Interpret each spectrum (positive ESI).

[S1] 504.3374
[87.0442, 7] C4H7O2+,
[89.0598, 100] C4H9O2+,
[133.0860, 68],
[177.1122, 19] C8H17O4+,
[459.2800, 10] C20H43O11+ (C2H7N lost),
[504.3383, 4] C22H50NO11+ precursor
Tentatively CCOCCOCCOCCOCCOCCOCCOCCOCCOCCOCCO (C22H46O11, [M+NH4]+). Class: Organooxygen compounds. Observed at 164 s.
Chance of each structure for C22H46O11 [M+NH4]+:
CCOCCOCCOCCOCCOCCOCCOCCOCCOCCOCCO, p=64%
OCCOCCOCCOCCOCCCCOCCOCCOCCOCCOCCO, p=3%
not listed, p=33%

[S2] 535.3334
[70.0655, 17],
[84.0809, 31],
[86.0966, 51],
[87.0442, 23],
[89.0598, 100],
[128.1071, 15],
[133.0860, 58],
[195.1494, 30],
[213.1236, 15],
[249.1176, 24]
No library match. Candidate ion formulas, none certain: C24H47N4O9+ (95% of fragment height). By mass alone: 128.1071 C7H14NO+, 89.0598 C4H9O2+, 87.0442 C4H7O2+, 86.0966 C5H12N+, 84.0809 C5H10N+, 70.0655 C4H8N+. Possible markers: 89.0598 (polyethylene glycol unit), 86.0966 (leucine or isoleucine immonium), 84.0809 (lysine or pipecolate immonium). Observed at 164 s.

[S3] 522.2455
[70.0654, 90] C4H8N+,
[86.0965, 94] C5H12N+,
[128.1069, 57] C7H14NO+,
[213.1234, 80] C10H17N2O3+,
[228.1019, 59] C14H14NO2+,
[264.1226, 73] C14H18NO4+,
[295.1434, 80] C18H19N2O2+,
[343.1653, 100] C19H23N2O4+ (C6H13NO5 lost),
[438.2055, 68],
[486.2239, 59] C25H32N3O7+ (2 H2O lost)
C25H36N3O9+; most likely C25H35N3O9 as [M+H]+. No structure assigned. Class: Carboxylic acids and derivatives. Observed at 165 s.
Chance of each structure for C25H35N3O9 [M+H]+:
O=C(CNC(Cc1ccccc1)C(=O)N1CCCC1C(=O)N1CCCC1C(=O)O)C(O)C(O)C(O)CO (in silico), p=14%
O=C(O)C1CCCN1C(=O)C1CCCN1C(=O)C(Cc1ccccc1)NCC1(O)OC(CO)C(O)C1O (in silico), p=4%
not listed, p=82%

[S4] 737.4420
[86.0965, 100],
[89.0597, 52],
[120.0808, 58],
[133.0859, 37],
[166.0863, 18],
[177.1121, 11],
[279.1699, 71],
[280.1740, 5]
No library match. Candidate ion formulas, none certain: C35H65N2O14+ (94% of fragment height). By mass alone: 120.0808 C8H10N+, 89.0597 C4H9O2+, 86.0965 C5H12N+. Possible markers: 120.0808 (phenylalanine immonium), 89.0597 (polyethylene glycol unit), 86.0965 (leucine or isoleucine immonium). Observed at 165 s.

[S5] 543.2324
[163.0279, 13],
[189.0434, 12],
[207.0541, 23],
[233.0697, 43],
[251.0802, 21],
[277.0956, 33] C15H14N2NaO2+,
[303.1108, 10] C17H16N2NaO2+,
[453.2009, 9],
[497.2271, 100] C25H34N2NaO7+ (CH2O2 lost),
[498.2301, 9]
Best ion formula, uncertain: C26H36N2NaO9+. Another ion of the same compound would help confirm this. Observed at 165 s.

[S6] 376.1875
[70.0654, 11] C4H8N+,
[76.0395, 10] C2H6NO2+,
[86.0965, 34] C5H12N+,
[98.0965, 10] C6H12N+,
[116.0706, 48] C5H10NO2+,
[120.0808, 41] C8H10N+,
[128.1070, 8] C7H14NO+,
[144.1020, 100] C7H14NO2+,
[188.0707, 12] C11H10NO2+ (C8H16N2O3 lost),
[233.1649, 22] C14H21N2O+ (C5H5NO4 lost)
Best ion formula, uncertain: C19H26N3O5+. Observed at 166 s.

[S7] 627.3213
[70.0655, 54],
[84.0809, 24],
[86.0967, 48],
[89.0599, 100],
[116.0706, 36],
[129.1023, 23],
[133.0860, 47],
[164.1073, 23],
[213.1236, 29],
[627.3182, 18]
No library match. No formula scored well. By mass alone: 164.1073 C10H14NO+, 129.1023 C6H13N2O+, 116.0706 C5H10NO2+, 89.0599 C4H9O2+, 86.0967 C5H12N+, 84.0809 C5H10N+, 70.0655 C4H8N+. Possible markers: 89.0599 (polyethylene glycol unit), 86.0967 (leucine or isoleucine immonium), 84.0809 (lysine or pipecolate immonium). Observed at 164 s.

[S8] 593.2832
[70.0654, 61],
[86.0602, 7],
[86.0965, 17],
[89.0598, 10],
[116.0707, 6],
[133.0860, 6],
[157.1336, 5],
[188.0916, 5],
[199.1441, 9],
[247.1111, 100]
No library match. No formula scored well. By mass alone: 157.1336 C8H17N2O+, 116.0707 C5H10NO2+, 89.0598 C4H9O2+, 86.0965 C5H12N+, 86.0602 C4H8NO+, 70.0654 C4H8N+. Possible markers: 86.0965 (leucine or isoleucine immonium), 70.0654 (proline immonium). Observed at 166 s.

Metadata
Organism: Homo sapiens
Mass spectrometer: Q Exactive
Study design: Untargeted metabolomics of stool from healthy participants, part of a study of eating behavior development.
Method: C18 RP-UHPLC, Q Exactive, positive mode
Extract: ethanol-water (9:1)
Clinical group: healthy
Material: stool
Dataset: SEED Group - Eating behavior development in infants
